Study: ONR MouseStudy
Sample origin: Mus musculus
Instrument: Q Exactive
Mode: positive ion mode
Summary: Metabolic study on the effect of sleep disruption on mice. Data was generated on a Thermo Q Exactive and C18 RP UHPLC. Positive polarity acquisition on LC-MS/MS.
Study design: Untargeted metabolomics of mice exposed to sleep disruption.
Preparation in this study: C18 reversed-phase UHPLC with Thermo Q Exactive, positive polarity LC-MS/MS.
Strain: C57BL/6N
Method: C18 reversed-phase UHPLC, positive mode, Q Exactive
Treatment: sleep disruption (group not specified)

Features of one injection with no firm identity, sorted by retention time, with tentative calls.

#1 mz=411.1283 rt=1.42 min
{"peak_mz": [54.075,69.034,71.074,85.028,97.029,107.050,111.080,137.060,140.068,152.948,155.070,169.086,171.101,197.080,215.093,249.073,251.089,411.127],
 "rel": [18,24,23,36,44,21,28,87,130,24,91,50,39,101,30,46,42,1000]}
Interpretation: By mass alone: 107.050 C7H7O+, 97.029 C5H5O2+, 85.028 C4H5O2+, 69.034 C4H5O+.

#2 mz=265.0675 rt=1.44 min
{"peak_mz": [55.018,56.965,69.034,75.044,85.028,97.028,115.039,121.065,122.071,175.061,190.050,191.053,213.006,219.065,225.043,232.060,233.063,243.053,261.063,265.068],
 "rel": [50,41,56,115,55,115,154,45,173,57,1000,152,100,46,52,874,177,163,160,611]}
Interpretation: Composition C11H14NaO6+; not identified further. Another ion of the same compound would help confirm this. Some main peaks are unassigned, so the spectrum may be mixed.

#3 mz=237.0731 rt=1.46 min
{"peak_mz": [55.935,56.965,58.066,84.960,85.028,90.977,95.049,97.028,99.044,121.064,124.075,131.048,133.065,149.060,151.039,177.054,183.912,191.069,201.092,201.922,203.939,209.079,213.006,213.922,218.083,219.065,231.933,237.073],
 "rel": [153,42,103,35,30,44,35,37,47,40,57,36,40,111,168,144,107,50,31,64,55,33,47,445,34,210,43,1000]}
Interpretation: Composition C10H14NaO5+; not identified further. Another ion of the same compound would help confirm this.

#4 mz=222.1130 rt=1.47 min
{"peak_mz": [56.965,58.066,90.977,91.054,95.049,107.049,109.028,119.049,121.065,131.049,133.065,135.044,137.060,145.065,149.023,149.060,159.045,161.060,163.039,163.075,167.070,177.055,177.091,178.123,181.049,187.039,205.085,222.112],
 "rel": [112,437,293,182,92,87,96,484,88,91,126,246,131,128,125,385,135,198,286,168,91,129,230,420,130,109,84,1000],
 "assignment": ["","C3H8N+ (loss of C9H8O3)","","C7H7+ (loss of C5H9NO3)","C6H7O+ (loss of C6H9NO2)","C7H7O+ (loss of C5H9NO2)","C6H5O2+ (loss of C6H11NO)","C8H7O+ (loss of C4H9NO2)","","C9H7O+ (loss of C3H9NO2)","C9H9O+ (loss of C3H7NO2)","C8H7O2+ (loss of C4H9NO)","","C10H9O+ (loss of C2H7NO2)","C8H5O3+ (loss of C4H11N)","C9H9O2+ (loss of C3H7NO)","C10H7O2+ (loss of C2H9NO)","C10H9O2+ (loss of C2H7NO)","C9H7O3+ (loss of C3H9N)","C10H11O2+ (loss of C2H5NO)","C9H11O3+ (loss of C3H5N)","C10H9O3+ (loss of C2H7N)","C11H13O2+ (loss of CH3NO)","C11H16NO+ (loss of CO2)","","","C12H13O3+ (loss of NH3)","C12H16NO3+ (precursor)"]}
Interpretation: Ion C12H16NO3+, likely [M+H]+ of C12H15NO3; structure open. This scan alone may not settle the call.

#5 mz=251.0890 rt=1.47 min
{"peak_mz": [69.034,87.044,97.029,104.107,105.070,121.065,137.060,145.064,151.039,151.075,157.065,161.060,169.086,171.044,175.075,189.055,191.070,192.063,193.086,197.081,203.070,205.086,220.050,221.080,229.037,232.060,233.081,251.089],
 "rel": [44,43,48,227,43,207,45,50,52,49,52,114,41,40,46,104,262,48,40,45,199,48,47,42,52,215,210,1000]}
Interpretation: Composition C11H16NaO5+; not identified further. Another ion of the same compound would help confirm this.

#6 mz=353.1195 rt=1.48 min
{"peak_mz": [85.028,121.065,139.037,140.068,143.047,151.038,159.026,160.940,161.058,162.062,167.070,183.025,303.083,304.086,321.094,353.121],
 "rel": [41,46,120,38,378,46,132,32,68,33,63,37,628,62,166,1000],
 "assignment": ["C4H5O2+","","C5H8NaO3+","","C8H8NaO+","C8H7O3+","C4H8NaO5+ (loss of C11H14O3)","","C8H10NaO2+ (loss of C7H12O6)","","C9H11O3+ (loss of C6H11NaO5)","","","","C14H18NaO7+ (loss of CH4O)","C15H22NaO8+ (precursor)"]}
Interpretation: Ion C15H22NaO8+, likely [M+Na]+ of C15H22O8; structure open.

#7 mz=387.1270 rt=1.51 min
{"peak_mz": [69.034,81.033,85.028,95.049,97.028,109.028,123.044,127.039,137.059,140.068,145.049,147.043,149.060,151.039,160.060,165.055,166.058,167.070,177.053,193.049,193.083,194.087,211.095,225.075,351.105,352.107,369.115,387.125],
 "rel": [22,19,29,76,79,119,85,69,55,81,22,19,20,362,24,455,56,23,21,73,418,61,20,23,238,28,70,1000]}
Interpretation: By mass alone: 127.039 C6H7O3+, 97.028 C5H5O2+, 95.049 C6H7O+, 85.028 C4H5O2+. Ranked ion formulas (unconfirmed): C16H20N4NaO6+ 0.08.

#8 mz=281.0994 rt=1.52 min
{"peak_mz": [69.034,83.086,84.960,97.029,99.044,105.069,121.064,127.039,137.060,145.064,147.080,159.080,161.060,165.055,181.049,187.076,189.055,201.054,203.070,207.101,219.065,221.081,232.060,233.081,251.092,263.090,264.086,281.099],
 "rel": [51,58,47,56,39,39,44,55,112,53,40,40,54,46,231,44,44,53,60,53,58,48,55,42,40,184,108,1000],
 "assignment": ["C4H5O+","C6H11+ (loss of C6H7NaO6)","","C5H5O2+ (loss of C7H13NaO4)","C5H7O2+ (loss of C7H11NaO4)","C8H9+ (loss of C4H9NaO6)","","C6H7O3+ (loss of C6H11NaO3)","","C10H9O+ (loss of C2H9NaO5)","C10H11O+ (loss of C2H7NaO5)","C11H11O+ (loss of CH7NaO5)","C10H9O2+ (loss of C2H9NaO4)","C9H9O3+ (loss of C3H9NaO3)","C9H9O4+ (loss of C3H9NaO2)","C12H11O2+ (loss of H7NaO4)","C11H9O3+ (loss of CH9NaO3)","","C12H11O3+ (loss of H7NaO3)","C12H15O3+ (loss of H3NaO3)","","C12H13O4+ (loss of H5NaO2)","","","","C12H16NaO5+ (loss of H2O)","","C12H18NaO6+ (precursor)"]}
Interpretation: Best ion formula, uncertain: C12H18NaO6+.

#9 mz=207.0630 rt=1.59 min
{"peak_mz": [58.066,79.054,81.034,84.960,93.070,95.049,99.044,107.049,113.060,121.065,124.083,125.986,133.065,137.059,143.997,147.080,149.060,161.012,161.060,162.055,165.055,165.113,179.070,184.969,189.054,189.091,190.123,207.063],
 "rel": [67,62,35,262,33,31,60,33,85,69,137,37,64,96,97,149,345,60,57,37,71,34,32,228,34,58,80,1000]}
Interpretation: Best ion formula, uncertain: C9H12NaO4+. Another ion of the same compound would help confirm this.

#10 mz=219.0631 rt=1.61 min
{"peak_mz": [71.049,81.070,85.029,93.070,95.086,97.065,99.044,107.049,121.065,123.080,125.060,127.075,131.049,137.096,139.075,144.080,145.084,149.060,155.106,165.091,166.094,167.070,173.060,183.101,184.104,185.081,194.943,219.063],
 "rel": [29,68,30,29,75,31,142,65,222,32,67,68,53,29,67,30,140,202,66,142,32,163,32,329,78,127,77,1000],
 "assignment": ["C4H7O+ (loss of C6H5NaO3)","C6H9+ (loss of C4H3NaO4)","C4H5O2+ (loss of C6H7NaO2)","C7H9+ (loss of C3H3NaO4)","C7H11+ (loss of C3HNaO4)","C6H9O+ (loss of C4H3NaO3)","C5H7O2+ (loss of C5H5NaO2)","C7H7O+ (loss of C3H5NaO3)","","C8H11O+ (loss of C2HNaO3)","C7H9O2+ (loss of C3H3NaO2)","C7H11O2+ (loss of C3HNaO2)","C9H7O+ (loss of CH5NaO3)","","C8H11O2+ (loss of C2HNaO2)","","","C9H9O2+ (loss of CH3NaO2)","","","","C9H11O3+ (loss of CHNaO)","","","","","","C10H12NaO4+ (precursor)"]}
Interpretation: Composition C10H12NaO4+; not identified further. Another ion of the same compound would help confirm this.

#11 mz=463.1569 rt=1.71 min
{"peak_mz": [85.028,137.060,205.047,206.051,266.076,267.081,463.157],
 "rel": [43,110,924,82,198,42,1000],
 "assignment": ["C4H5O2+","","C9H10NaO4+","","C11H15NaO6+•","","C21H28NaO10+ (precursor)"]}
Interpretation: Tentatively COc1cc(C(O)C(CO)Oc2c(OC)cc(C(O)C(O)CO)cc2OC)ccc1O (C21H28O10, [M+Na]+).
Chance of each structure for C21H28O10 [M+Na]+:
  0.58 COc1cc(C(O)C(CO)Oc2c(OC)cc(C(O)C(O)CO)cc2OC)ccc1O
  0.42 not listed

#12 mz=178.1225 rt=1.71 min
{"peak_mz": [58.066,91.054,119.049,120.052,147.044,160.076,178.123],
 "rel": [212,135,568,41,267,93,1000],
 "assignment": ["C3H8N+ (loss of C8H8O)","C7H7+ (loss of C4H9NO)","C8H7O+ (loss of C3H9N)","","","","C11H16NO+ (precursor)"]}
Interpretation: Ion C11H16NO+, likely [M]+ of C11H16NO; structure open.
Chance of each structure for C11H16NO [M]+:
  0.31 (2-formylphenyl)methyl-trimethylazanium, C[N+](C)(C)Cc1ccccc1C=O
  0.18 trimethyl(phenacyl)azanium, C[N+](C)(C)CC(=O)c1ccccc1
  0.11 (3-formylphenyl)methyl-trimethylazanium, C[N+](C)(C)Cc1cccc(C=O)c1
  0.40 not listed

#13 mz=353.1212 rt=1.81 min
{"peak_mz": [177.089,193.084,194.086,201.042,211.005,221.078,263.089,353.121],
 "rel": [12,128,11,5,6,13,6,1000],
 "assignment": ["C9H14NaO2+ (loss of C6H8O6)","C9H14NaO3+ (loss of C6H8O5)","","","","C10H14NaO4+ (loss of C5H8O4)","C12H16NaO5+ (loss of C3H6O3)","C15H22NaO8+ (precursor)"]}
Interpretation: Best ion formula, uncertain: C15H22NaO8+. Another ion of the same compound would help confirm this.

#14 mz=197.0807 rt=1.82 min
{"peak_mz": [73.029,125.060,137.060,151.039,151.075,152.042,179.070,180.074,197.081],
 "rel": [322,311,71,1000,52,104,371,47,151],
 "assignment": ["C3H5O2+ (loss of C7H8O2)","C7H9O2+ (loss of C3H4O2)","","C8H7O3+ (loss of C2H6O)","C9H11O2+ (loss of CH2O2)","","C10H11O3+ (loss of H2O)","","C10H13O4+ (precursor)"]}
Interpretation: [M+H]+ of C10H12O4; a weak lead is beta-Hydroxypropiovanillone, COc1cc(C(=O)CCO)ccc1O or something close to it. Likely class: Organooxygen compounds.
Chance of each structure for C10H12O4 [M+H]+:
  0.34 beta-Hydroxypropiovanillone, COc1cc(C(=O)CCO)ccc1O
  0.03 3-hydroxy-1-(3-hydroxy-4-methoxyphenyl)propan-1-one, COc1ccc(C(=O)CCO)cc1O
  0.63 not listed

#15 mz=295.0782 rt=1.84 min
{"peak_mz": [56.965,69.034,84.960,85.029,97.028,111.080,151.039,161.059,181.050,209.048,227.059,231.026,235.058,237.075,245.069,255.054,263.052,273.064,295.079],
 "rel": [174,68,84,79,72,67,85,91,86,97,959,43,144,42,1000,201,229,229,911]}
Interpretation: Ion C12H16NaO7+, likely [M+Na]+ of C12H16O7; structure open. Some main peaks are unassigned, so the spectrum may be mixed.
